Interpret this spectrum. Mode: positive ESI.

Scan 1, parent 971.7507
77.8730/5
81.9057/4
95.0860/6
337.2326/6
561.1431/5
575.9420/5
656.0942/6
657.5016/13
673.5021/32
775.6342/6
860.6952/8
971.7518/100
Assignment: Tentative composition C57H104NaO10+. Another ion of the same compound would help confirm this. Retention 13.0 min.

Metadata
Organism or sample type: Mus musculus
Mass spectrometer: Q Exactive
This injection: method: C18 reverse phase, positive ESI, Q Exactive; health: healthy; extract: methanol-water (4:1); material: feces
Dataset: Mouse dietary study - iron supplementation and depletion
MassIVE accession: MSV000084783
